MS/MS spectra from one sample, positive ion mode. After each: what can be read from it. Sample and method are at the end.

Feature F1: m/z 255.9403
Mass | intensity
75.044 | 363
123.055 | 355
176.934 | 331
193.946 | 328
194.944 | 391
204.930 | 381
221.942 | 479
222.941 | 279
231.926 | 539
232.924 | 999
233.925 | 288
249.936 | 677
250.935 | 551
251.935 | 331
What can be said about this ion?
Reads as inorganic or metal-containing ion. Estimated probability 0.80. Observed at 0.2 min.

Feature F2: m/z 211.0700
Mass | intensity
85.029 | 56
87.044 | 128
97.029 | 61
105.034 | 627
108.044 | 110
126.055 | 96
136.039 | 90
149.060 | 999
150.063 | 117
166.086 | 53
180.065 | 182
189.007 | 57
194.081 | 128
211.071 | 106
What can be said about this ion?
By mass alone: 87.044 C4H7O2+, 85.029 C4H5O2+. Ranked ion formulas (unconfirmed): C9H11N2O4+, score 0.74. Top candidate: [M+H]+ of C9H10N2O4. Observed at 0.4 min.

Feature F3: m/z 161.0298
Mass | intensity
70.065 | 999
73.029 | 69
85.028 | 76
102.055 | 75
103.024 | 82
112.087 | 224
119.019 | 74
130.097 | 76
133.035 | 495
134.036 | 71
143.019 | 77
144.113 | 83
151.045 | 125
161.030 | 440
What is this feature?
Mass differences fit CO to 133.035. Observed at 0.3 min.

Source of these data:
Species: Homo sapiens
Mass spectrometer: Q Exactive
Study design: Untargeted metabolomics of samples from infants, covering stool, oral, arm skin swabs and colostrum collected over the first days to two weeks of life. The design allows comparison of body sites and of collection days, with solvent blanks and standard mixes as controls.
Run details: method: C18 reverse phase, positive ESI, Q Exactive; extract: ethanol-water (9:1); time: day 4; material: arm skin swab
